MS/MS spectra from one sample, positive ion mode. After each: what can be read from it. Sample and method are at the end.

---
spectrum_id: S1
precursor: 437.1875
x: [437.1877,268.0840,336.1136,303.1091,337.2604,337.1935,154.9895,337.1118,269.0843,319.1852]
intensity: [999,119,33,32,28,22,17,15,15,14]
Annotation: Ranked ion formulas (unconfirmed): C18H34N2O6PS+, score 0.17. RT = 4.5 min

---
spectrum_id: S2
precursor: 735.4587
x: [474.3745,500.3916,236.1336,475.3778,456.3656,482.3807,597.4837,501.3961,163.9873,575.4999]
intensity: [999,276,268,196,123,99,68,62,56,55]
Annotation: Ion formula probably C39H69NaO9P+. A better scan would help confirm this. RT = 7.0 min

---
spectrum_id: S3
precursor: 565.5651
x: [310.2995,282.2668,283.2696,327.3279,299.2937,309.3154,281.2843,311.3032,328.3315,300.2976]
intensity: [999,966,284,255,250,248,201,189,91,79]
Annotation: Ranked ion formulas (unconfirmed): C36H73N2O2+, score 0.31. RT = 7.3 min

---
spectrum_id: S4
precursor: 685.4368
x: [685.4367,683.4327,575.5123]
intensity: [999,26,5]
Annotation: Composition C42H63NaO4P+; not identified further. Another ion of the same compound would help confirm this. RT = 8.4 min

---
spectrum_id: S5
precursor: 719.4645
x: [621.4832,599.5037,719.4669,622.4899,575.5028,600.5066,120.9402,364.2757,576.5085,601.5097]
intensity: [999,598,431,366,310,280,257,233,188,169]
label: ["C39H66NaO4+ (H3PO4 lost)","C37H68NaO4+","C39H69NaO8P+ precursor","C39H67NaO4+•",null,null,null,null,null,null]
Annotation: Ion formula probably C39H69NaO8P+. (p = 0.51). RT = 6.7 min

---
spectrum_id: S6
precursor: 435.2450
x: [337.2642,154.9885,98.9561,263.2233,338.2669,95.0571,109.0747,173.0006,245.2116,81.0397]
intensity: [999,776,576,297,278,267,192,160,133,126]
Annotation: Unknown. RT = 5.1 min

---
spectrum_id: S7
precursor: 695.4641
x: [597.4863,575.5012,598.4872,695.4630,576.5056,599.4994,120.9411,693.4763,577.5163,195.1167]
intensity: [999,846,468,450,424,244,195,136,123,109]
label: ["C37H66NaO4+ (H3PO4 lost)","C35H68NaO4+",null,"C37H69NaO8P+ precursor",null,"C37H68NaO4+ (HO4P lost)",null,null,null,"C15H15+"]
Annotation: Probably PA 34:2, C37H69O8P, as [M+Na]+. (p = 0.89). RT = 7.8 min

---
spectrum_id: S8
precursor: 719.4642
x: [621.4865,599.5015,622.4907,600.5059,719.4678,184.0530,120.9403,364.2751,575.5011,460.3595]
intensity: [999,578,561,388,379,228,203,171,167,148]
label: ["C39H66NaO4+ (H3PO4 lost)","C37H68NaO4+","C39H67NaO4+•",null,"C39H69NaO8P+ precursor",null,null,null,null,null]
Annotation: Ion formula probably C39H69NaO8P+. (p = 0.51). RT = 6.1 min

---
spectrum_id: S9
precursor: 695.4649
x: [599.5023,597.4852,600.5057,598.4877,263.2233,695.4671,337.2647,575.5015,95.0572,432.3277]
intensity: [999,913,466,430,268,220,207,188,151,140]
label: ["C39H67O4+ (HO4P lost)","C39H65O4+ (H3PO4 lost)",null,null,null,"C39H68O8P+ precursor",null,"C37H67O4+",null,null]
Annotation: Probably PA 36:5, C39H67O8P, as [M+H]+. A better scan would help confirm this. (p = 0.70). RT = 7.0 min

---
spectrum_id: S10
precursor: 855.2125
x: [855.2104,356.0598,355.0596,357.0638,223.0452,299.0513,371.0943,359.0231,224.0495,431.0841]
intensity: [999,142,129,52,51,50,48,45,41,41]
label: ["C42H40NaO18+ precursor",null,null,null,"C7H11O8+","C14H12NaO6+","C14H20NaO10+",null,null,null]
Annotation: Composition C42H40NaO18+; not identified further. A better scan would help confirm this. (p = 0.90). RT = 7.7 min

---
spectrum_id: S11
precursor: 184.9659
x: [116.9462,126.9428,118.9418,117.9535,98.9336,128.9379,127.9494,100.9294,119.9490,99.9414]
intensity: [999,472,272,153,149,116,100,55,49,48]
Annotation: Likely inorganic or metal-containing ion. (p = 0.80). RT = 9.4 min

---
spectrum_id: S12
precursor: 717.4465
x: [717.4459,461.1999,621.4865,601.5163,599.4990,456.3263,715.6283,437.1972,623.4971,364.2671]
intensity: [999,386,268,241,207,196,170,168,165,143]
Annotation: Ion formula probably C39H67NaO8P+. A better scan would help confirm this. RT = 8.1 min

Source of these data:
Instrument: impact HD
Study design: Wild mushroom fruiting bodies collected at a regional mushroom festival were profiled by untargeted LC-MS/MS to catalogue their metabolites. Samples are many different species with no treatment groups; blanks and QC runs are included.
Run type: pooled QC
Dataset: Mount Pisgah Mushrooms 2019 Samples
Keywords: Mushrooms, Mount Pisgah
